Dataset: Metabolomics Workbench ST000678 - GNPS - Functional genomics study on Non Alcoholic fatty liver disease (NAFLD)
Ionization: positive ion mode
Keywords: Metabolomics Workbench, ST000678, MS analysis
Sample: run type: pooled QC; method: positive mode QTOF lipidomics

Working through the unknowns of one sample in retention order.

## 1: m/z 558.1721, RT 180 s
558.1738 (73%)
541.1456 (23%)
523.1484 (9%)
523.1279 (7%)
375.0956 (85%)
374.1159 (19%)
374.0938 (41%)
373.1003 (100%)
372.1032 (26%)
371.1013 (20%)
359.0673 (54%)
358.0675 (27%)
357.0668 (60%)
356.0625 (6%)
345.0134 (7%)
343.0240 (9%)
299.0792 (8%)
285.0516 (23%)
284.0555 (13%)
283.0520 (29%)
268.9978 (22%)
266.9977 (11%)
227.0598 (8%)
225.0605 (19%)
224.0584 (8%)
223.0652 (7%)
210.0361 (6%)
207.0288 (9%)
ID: Tentative formulas, best first: C27H32N3O6S2+ (score 0.22, explains 97%); C23H32N3O11S+ (score 0.19, explains 97%). Losses from the precursor: NH3 to 541.1456.

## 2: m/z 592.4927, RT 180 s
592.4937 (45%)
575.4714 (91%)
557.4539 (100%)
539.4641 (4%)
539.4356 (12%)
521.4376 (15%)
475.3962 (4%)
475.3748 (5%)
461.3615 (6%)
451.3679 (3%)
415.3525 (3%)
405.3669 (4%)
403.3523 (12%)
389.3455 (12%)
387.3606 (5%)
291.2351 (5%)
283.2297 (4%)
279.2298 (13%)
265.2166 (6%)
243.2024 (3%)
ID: Ion C36H66NO5+, likely [M+NH4]+ of C36H62O5; structure open.

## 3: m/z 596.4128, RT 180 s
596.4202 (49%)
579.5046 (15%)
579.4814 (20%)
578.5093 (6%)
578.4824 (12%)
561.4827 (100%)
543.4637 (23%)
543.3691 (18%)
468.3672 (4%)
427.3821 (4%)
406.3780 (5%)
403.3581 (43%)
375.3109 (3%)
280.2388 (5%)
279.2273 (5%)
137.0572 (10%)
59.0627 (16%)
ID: Ion formula C33H58NO8+; adduct and structure open. This scan alone may not settle the call.

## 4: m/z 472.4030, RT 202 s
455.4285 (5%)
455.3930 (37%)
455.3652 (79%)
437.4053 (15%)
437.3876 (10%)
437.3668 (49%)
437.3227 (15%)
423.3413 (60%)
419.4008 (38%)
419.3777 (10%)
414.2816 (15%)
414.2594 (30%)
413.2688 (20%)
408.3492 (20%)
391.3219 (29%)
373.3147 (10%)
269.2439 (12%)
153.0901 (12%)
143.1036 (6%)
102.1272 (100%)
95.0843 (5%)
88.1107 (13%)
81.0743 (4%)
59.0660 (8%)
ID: Losses from the precursor: H2O + NH3 to 437.3668. By mass alone: 102.1272 C6H16N+.

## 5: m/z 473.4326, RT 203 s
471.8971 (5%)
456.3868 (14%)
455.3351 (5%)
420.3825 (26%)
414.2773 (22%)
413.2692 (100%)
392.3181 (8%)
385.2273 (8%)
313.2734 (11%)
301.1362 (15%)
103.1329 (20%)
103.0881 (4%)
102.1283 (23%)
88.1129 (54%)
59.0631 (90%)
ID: By mass alone: 102.1283 C6H16N+, 88.1129 C5H14N+.

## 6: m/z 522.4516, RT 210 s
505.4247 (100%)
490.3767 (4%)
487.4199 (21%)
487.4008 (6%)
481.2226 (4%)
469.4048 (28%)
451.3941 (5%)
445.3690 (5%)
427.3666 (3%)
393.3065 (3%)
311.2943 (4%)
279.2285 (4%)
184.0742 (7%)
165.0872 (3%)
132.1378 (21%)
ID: Tentative composition C32H60NO4+. (p = 0.70)

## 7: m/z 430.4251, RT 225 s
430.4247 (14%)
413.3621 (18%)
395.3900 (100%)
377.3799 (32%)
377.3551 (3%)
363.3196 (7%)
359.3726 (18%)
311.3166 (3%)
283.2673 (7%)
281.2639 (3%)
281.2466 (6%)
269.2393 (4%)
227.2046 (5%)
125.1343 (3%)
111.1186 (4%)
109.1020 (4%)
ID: Ion C26H56NO3+, likely [M+NH4]+ of C26H52O3; structure open. Class: Fatty Acyls. This scan alone may not settle the call. (p = 0.91).
Candidates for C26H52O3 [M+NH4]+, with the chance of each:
  9-hydroxyhexacosanoic acid, CCCCCCCCCCCCCCCCCC(O)CCCCCCCC(=O)O: 6%
  12-hydroxyhexacosanoic acid, CCCCCCCCCCCCCCC(O)CCCCCCCCCCC(=O)O: 3%
  20-hydroxyhexacosanoic acid, CCCCCCC(O)CCCCCCCCCCCCCCCCCCC(=O)O: 3%
  7-hydroxyhexacosanoic acid, CCCCCCCCCCCCCCCCCCCC(O)CCCCCC(=O)O: 3%
  25-hydroxyhexacosanoic acid, CC(O)CCCCCCCCCCCCCCCCCCCCCCCC(=O)O: 3%
  other: 82%

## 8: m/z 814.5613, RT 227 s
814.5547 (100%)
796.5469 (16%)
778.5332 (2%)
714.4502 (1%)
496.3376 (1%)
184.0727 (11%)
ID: Tentative composition C44H81NO10P+. Class: Glycerophospholipids. (p = 0.83)

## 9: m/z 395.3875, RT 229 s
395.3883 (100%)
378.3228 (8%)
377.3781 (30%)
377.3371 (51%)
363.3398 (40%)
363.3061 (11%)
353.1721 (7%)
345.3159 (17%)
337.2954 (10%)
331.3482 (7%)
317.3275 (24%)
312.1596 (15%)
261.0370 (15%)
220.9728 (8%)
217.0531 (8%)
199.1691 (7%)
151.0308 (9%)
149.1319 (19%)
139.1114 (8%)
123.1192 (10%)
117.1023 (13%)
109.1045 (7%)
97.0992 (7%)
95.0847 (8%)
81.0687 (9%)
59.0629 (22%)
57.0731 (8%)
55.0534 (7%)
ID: Tentative composition C26H51O2+.

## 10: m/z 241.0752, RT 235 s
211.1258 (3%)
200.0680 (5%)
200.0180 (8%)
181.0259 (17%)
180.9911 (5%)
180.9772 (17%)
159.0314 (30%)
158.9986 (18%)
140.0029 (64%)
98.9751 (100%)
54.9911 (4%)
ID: Likely metal adduct ion. (p = 0.86)

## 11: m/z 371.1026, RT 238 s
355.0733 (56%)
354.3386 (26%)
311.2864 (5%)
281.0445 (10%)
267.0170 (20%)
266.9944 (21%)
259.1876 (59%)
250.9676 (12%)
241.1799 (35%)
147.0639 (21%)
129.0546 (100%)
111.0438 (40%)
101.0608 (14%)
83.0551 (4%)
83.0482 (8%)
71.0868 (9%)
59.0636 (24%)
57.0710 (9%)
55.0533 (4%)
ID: Likely siloxane background ion. (p = 0.95)

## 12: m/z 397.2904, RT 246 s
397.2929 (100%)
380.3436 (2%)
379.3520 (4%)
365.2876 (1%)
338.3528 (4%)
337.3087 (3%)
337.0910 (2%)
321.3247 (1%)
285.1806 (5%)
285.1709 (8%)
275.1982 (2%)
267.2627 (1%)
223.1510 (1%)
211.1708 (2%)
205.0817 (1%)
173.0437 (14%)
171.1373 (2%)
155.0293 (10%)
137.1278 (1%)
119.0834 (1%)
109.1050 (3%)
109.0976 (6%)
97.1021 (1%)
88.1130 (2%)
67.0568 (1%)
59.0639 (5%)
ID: By mass alone: 97.1021 C7H13+, 88.1130 C5H14N+.

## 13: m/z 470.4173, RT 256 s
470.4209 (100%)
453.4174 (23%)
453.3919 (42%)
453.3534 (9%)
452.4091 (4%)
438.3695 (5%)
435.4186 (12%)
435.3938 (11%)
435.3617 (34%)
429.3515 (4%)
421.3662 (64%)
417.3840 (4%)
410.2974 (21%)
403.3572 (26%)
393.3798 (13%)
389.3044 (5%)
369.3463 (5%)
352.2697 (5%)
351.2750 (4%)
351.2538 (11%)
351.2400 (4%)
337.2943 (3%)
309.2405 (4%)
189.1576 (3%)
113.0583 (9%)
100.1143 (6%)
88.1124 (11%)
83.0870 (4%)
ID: Losses from the precursor: NH3 to 453.3919. By mass alone: 88.1124 C5H14N+.

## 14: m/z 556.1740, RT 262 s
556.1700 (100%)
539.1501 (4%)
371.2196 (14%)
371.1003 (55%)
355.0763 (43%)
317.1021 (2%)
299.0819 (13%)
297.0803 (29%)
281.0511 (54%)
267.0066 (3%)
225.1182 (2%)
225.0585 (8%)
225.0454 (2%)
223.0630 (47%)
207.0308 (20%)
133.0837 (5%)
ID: Likely siloxane background ion. (p = 0.95)

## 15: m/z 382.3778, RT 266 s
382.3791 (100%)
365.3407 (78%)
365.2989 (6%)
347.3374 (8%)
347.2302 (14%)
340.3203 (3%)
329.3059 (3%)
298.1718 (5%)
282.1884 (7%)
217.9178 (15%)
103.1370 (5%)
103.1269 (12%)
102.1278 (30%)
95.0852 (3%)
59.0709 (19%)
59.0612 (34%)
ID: Tentative formulas, best first: C23H48N3O+ (score 0.25, explains 39%). By mass alone: 102.1278 C6H16N+, 59.0612 C2H7N2+.
